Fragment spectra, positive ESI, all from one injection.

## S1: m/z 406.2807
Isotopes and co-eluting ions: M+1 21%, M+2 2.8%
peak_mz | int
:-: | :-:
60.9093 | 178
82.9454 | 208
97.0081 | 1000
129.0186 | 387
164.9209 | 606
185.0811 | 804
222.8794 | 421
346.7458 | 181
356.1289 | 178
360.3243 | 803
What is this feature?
Best ion formula, uncertain: C20H40NO7+. The call may need more than this one scan. Some main peaks are unassigned, so the spectrum may be mixed. RT 7.1 min. Energy setting: 27.5.

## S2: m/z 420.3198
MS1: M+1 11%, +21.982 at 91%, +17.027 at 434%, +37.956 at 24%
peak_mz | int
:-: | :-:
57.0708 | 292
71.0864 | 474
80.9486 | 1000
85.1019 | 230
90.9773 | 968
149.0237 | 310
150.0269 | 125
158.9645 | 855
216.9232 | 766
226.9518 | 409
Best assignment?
The ion is C26H43O4+. What was isolated is the M+1 isotope of that ion. RT 6.8 min. Energy setting: 27.5.

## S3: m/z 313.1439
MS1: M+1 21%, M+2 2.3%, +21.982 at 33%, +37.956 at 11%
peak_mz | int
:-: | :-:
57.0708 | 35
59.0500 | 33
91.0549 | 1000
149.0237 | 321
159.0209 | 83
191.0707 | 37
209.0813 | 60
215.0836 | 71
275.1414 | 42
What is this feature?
Likely Benzyl butyl phthalate, CCCCOC(=O)c1ccccc1C(=O)OCc1ccccc1 or a close isomer (C19H20O4, [M+H]+). RT 7.1 min. Energy setting: 27.5.
Candidates for C19H20O4 [M+H]+, with the chance of each: Benzyl butyl phthalate, CCCCOC(=O)c1ccccc1C(=O)OCc1ccccc1 (0.83); none of these (0.17)
Peaks: 91.0549 C7H7+; 149.0237 C8H5O3+ loss of C11H16O; 209.0813 C11H13O4+ loss of C8H8

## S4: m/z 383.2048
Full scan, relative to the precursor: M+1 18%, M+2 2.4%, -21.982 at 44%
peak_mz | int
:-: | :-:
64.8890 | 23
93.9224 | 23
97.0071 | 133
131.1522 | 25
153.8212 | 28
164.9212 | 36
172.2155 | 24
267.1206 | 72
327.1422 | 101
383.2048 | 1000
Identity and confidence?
The ion is C18H32NaO7+. This scan alone may not settle the call. RT 6.9 min. Energy setting: 27.5.

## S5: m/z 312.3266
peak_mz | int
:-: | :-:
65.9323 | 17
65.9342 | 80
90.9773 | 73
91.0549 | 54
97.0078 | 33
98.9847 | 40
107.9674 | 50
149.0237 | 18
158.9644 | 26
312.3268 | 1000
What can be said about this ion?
Best ion formula, uncertain: C20H42NO+. This scan alone may not settle the call. The spectrum may be mixed. RT 6.8 min. Energy setting: 27.5.

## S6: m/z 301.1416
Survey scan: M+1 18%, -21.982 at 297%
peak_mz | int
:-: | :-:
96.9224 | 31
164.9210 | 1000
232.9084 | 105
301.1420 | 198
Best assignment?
The ion is C16H22NaO4+. Another ion of the same compound would help confirm this. Some main peaks are unassigned, so the spectrum may be mixed. RT 6.8 min. Energy setting: 27.5.

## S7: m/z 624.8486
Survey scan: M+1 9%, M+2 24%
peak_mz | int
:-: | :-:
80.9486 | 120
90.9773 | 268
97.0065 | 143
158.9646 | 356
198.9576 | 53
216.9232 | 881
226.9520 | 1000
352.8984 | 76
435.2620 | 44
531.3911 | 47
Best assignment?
Likely inorganic or metal-containing ion. RT 6.8 min. Energy setting: 27.5.

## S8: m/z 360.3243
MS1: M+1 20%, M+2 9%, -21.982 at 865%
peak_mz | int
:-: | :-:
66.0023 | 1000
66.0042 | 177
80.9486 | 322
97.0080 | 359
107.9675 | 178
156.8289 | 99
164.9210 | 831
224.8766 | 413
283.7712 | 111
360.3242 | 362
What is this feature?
The ion is C22H43NNaO+. Another ion of the same compound would help confirm this. Some main peaks are unassigned, so the spectrum may be mixed. RT 7.0 min. Energy setting: 27.5.

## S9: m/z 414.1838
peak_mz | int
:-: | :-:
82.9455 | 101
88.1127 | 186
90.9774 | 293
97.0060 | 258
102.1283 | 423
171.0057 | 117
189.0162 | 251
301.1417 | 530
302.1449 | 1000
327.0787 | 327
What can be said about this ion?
Small ions: 102.1283 C6H16N+, 88.1127 C5H14N+. Formula: undetermined. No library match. The spectrum may be mixed. RT 7.0 min. Energy setting: 27.5.

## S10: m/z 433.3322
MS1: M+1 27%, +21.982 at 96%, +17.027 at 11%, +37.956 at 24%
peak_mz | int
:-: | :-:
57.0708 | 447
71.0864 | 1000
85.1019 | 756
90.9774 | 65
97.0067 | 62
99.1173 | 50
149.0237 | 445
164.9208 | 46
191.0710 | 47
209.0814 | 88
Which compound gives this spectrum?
Likely formula C27H44O4 ([M+H]+, ion C27H45O4+). Likely class: Benzene and substituted derivatives. RT 7.0 min. Energy setting: 27.5.
Candidates for C27H44O4 [M+H]+, with the chance of each: CC(C)CCCCCCCOC(=O)c1ccccc1C(=O)OCCCCCCC(C)C (0.14); 2-O-decyl 1-O-nonyl benzene-1,2-dicarboxylate, CCCCCCCCCCOC(=O)c1ccccc1C(=O)OCCCCCCCCC (0.09); none of these (0.77)
Peaks: 57.0708 C4H9+; 71.0864 C5H11+; 85.1019 C6H13+; 99.1173 C7H15+; 149.0237 C8H5O3+; 191.0710 C11H11O3+; 209.0814 C11H13O4+

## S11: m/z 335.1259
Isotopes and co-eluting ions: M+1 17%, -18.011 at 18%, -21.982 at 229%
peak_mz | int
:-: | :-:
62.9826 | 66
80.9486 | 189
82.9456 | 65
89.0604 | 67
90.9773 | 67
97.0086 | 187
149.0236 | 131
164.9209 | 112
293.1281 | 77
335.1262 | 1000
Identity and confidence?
The ion is C19H20NaO4+. Another ion of the same compound would help confirm this. RT 6.9 min. Energy setting: 27.5.

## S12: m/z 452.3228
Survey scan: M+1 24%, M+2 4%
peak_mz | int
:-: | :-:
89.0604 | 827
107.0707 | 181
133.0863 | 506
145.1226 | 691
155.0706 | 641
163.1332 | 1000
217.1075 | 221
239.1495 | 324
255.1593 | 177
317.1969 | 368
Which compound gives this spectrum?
[M+NH4]+ of C22H42O8, probably Bis[2-(2-butoxyethoxy)ethyl] hexandioate, CCCCOCCOCCOC(=O)CCCCC(=O)OCCOCCOCCCC. RT 7.1 min. Energy setting: 27.5.
Candidates for C22H42O8 [M+NH4]+, with the chance of each: Bis[2-(2-butoxyethoxy)ethyl] hexandioate, CCCCOCCOCCOC(=O)CCCCC(=O)OCCOCCOCCCC (0.72); none of these (0.28)
Peaks: 89.0604 C4H9O2+; 107.0707 C4H11O3+; 133.0863 C6H13O3+; 145.1226 C8H17O2+ (piece *CCOCCOCCCC); 155.0706 C8H11O3+; 163.1332 C8H19O3+ (piece *OCCOCCOCCCC); 217.1075 C10H17O5+; 239.1495 C10H23O6+

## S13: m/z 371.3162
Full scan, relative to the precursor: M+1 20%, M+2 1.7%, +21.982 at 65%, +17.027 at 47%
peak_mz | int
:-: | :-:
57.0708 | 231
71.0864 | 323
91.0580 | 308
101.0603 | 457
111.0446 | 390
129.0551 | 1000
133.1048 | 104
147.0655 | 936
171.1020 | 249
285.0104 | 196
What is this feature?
Tentatively Di(2-ethylhexyl) adipate, CCCCC(CC)COC(=O)CCCCC(=O)OCC(CC)CCCC (C22H42O4, [M+H]+). Likely class: Fatty Acyls. RT 7.0 min. Energy setting: 27.5.
Candidates for C22H42O4 [M+H]+, with the chance of each: Di(2-ethylhexyl) adipate, CCCCC(CC)COC(=O)CCCCC(=O)OCC(CC)CCCC (0.66); Dioctyl adipate, CCCCCCCCOC(=O)CCCCC(=O)OCCCCCCCC (0.08); none of these (0.26)
Peaks: 57.0708 C4H9+; 71.0864 C5H11+; 101.0603 C5H9O2+; 111.0446 C6H7O2+; 129.0551 C6H9O3+; 147.0655 C6H11O4+; 171.1020 C9H15O3+

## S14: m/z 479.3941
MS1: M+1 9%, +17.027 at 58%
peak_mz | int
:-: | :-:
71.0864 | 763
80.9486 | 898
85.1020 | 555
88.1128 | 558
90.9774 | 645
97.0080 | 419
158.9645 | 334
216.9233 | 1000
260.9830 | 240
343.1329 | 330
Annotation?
Best ion formula, uncertain: C29H52NO4+. What was isolated is the M+1 isotope of that ion. RT 6.8 min. Energy setting: 27.5.

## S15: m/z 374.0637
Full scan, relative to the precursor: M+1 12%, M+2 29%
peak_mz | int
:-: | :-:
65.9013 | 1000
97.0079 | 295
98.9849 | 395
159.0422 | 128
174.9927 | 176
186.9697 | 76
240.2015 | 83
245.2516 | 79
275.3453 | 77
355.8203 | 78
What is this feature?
Likely inorganic or metal-containing ion. RT 6.9 min. Energy setting: 27.5.

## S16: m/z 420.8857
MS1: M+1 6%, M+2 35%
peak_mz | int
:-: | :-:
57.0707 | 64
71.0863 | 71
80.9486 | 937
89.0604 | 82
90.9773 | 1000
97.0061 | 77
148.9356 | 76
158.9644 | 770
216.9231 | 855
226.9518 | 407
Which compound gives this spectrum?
Likely inorganic or metal-containing ion. RT 7.1 min. Energy setting: 27.5.

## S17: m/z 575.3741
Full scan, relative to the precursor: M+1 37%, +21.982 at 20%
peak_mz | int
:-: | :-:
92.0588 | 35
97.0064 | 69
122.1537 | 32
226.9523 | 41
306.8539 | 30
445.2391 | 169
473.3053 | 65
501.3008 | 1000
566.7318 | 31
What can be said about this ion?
Candidate ion formulas, none certain: C37H51O5+ (score 0.45, explains 40%). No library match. RT 7.1 min. Energy setting: 27.5.

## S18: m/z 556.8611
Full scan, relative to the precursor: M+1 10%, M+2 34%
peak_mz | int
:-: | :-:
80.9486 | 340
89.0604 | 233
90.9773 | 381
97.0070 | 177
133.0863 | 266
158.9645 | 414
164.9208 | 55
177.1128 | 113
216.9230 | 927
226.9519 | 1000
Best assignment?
Likely inorganic or metal-containing ion. RT 7.0 min. Energy setting: 27.5.

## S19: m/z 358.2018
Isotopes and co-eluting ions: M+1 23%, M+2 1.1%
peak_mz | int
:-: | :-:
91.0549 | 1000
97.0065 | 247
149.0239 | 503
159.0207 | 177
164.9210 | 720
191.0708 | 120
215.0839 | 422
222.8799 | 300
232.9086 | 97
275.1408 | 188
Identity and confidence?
Best ion formula, uncertain: C21H28NO4+. This scan alone may not settle the call. Some main peaks are unassigned, so the spectrum may be mixed. RT 6.9 min. Energy setting: 27.5.

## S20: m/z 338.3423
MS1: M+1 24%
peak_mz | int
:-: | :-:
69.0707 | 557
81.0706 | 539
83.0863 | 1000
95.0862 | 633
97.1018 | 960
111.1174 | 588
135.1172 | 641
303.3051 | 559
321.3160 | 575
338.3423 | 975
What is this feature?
Tentatively the lipid FA 22:1 amide (C22H43NO, [M+H]+). RT 6.9 min. Energy setting: 27.5.
Peaks: 69.0707 C5H9+; 81.0706 C6H9+; 83.0863 C6H11+; 95.0862 C7H11+; 97.1018 C7H13+; 111.1174 C8H15+; 135.1172 C10H15+; 303.3051 C22H39+ loss of H2O + NH3; 321.3160 C22H41O+ loss of NH3; 338.3423 precursor

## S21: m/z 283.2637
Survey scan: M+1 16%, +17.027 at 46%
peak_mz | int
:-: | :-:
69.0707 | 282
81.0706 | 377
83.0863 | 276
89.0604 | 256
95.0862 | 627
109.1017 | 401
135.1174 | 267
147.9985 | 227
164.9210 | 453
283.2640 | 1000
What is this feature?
Likely formula C18H34O2 ([M+H]+, ion C18H35O2+). RT 6.8 min. Energy setting: 27.5.
Peaks: 69.0707 C5H9+; 81.0706 C6H9+; 83.0863 C6H11+; 95.0862 C7H11+ loss of C11H24O2; 109.1017 C8H13+ loss of C10H22O2; 135.1174 C10H15+ loss of C8H20O2; 283.2640 precursor

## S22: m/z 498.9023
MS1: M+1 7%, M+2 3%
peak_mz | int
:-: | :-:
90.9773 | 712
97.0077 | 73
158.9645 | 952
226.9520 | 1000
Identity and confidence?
Reads as salt cluster ion (C7H3O10F6Na6+). RT 6.9 min. Energy setting: 27.5.

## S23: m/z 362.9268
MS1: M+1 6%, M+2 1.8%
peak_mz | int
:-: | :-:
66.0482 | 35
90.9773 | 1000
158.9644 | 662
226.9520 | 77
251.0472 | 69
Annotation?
Reads as salt cluster ion (C5H5O10Na6+). RT 7.0 min. Energy setting: 27.5.

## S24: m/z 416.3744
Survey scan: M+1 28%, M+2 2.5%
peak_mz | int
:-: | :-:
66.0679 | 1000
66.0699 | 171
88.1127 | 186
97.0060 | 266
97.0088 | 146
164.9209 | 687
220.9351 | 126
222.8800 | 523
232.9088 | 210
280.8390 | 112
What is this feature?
Best ion formula, uncertain: C24H50NO4+. This scan alone may not settle the call. Some main peaks are unassigned, so the spectrum may be mixed. RT 6.8 min. Energy setting: 27.5.

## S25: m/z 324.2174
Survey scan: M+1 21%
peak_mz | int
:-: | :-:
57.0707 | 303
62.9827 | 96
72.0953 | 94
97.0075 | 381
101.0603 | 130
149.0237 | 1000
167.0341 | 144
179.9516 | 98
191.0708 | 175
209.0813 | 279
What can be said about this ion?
Likely formula C18H26O4 ([M+NH4]+, ion C18H30NO4+). This scan alone may not settle the call. RT 7.0 min. Energy setting: 27.5.
Peaks: 57.0707 C4H9+; 101.0603 C5H9O2+; 149.0237 C8H5O3+ loss of C10H25NO; 167.0341 C8H7O4+ loss of C10H23N; 209.0813 C11H13O4+ loss of C7H17N

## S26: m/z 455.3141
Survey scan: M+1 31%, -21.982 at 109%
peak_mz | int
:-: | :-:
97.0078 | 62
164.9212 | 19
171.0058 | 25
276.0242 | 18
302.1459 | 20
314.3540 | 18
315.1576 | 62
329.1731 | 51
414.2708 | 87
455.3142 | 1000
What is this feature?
The ion is C27H44NaO4+. This scan alone may not settle the call. RT 6.9 min. Energy setting: 27.5.

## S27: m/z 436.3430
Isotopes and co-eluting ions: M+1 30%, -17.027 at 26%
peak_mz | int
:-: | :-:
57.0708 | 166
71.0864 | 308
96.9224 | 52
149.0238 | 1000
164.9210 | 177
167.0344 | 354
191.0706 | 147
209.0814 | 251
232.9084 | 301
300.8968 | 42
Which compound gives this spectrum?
[M+NH4]+ of C26H42O4; a weak lead is Diisononyl phthalate, CC(C)CCCCCCOC(=O)c1ccccc1C(=O)OCCCCCCC(C)C or something close to it. Likely class: Benzene and substituted derivatives. RT 6.9 min. Energy setting: 27.5.
Candidates for C26H42O4 [M+NH4]+, with the chance of each: Diisononyl phthalate, CC(C)CCCCCCOC(=O)c1ccccc1C(=O)OCCCCCCC(C)C (0.27); 3-O-pentadecyl 1-O-propyl benzene-1,3-dicarboxylate, CCCCCCCCCCCCCCCOC(=O)c1cccc(C(=O)OCCC)c1 (0.03); Dinonyl phthalate, CCCCCCCCCOC(=O)c1ccccc1C(=O)OCCCCCCCCC (0.03); Octyl decyl phthalate, CCCCCCCCCCOC(=O)c1ccccc1C(=O)OCCCCCCCC (0.03); none of these (0.64)
Peaks: 57.0708 C4H9+; 71.0864 C5H11+; 149.0238 C8H5O3+; 167.0344 C8H7O4+; 191.0706 C11H11O3+; 209.0814 C11H13O4+

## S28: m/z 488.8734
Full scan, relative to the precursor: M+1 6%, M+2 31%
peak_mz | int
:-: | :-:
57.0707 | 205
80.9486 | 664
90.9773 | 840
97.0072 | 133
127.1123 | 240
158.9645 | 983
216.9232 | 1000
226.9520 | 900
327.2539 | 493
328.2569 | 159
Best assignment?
Likely inorganic or metal-containing ion. RT 7.1 min. Energy setting: 27.5.

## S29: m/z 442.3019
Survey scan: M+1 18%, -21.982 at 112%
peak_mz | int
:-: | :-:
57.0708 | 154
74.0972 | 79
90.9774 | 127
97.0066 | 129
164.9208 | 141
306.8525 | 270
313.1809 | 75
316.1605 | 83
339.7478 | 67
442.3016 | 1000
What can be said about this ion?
The ion is C26H42NaO4+. What was isolated is the M+1 isotope of that ion. RT 6.9 min. Energy setting: 27.5.

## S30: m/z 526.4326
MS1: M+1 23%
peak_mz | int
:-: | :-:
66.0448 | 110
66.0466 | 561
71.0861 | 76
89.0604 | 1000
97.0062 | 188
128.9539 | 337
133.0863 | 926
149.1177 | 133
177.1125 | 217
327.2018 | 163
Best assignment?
Likely formula C27H56O8 ([M+NH4]+, ion C27H60NO8+). Likely class: Organooxygen compounds. RT 7.0 min. Energy setting: 27.5.
Candidates for C27H56O8 [M+NH4]+, with the chance of each: CCCCCCCCCCCCCOCCOCCOCCOCCOCCOCCOCCO (0.27); CC(C)CCCCCCCCCCOCCOCCOCCOCCOCCOCCOCCO (0.07); CCCCCCCCCCCC(C)OCCOCCOCCOCCOCCOCCOCCO (in silico) (0.04); none of these (0.62)
Peaks: 71.0861 C5H11+; 149.1177 C7H17O3+; 327.2018 C14H31O8+ loss of C13H29N

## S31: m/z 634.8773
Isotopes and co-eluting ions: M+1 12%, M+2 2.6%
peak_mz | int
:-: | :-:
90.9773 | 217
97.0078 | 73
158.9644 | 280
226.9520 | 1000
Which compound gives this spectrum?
Likely inorganic or metal-containing ion. RT 6.8 min. Energy setting: 27.5.

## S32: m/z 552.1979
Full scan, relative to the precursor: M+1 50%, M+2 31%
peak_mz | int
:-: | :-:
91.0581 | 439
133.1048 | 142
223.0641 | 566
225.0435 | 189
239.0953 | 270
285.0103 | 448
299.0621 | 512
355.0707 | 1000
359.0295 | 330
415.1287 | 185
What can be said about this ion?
Likely siloxane background ion. RT 7.1 min. Energy setting: 27.5.

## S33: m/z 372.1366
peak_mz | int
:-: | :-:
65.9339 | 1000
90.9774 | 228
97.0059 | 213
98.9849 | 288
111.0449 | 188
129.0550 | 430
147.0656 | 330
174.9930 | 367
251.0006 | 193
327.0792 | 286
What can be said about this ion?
Small ions: 147.0656 C6H11O4+, 129.0550 C6H9O3+, 111.0449 C6H7O2+. Formula: undetermined. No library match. The spectrum may be mixed. RT 7.0 min. Energy setting: 27.5.

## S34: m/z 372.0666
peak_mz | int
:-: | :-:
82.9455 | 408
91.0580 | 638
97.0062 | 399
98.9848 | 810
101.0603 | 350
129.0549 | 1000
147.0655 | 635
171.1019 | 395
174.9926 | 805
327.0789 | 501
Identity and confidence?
Small ions: 171.1019 C9H15O3+, 147.0655 C6H11O4+, 129.0549 C6H9O3+, 101.0603 C5H9O2+. Formula: undetermined. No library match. The spectrum may be mixed. RT 7.1 min. Energy setting: 27.5.

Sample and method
Species: Homo sapiens
Instrument: Thermo Q Exactive Orbitrap
This injection: strain: TERT-hWA; material: Adipocyte spheroids; treatment: adipogenic differentiation cocktail; extract: ACN phase; time: day 19; method: ACN phase; reversed phase C18; positive mode
Title: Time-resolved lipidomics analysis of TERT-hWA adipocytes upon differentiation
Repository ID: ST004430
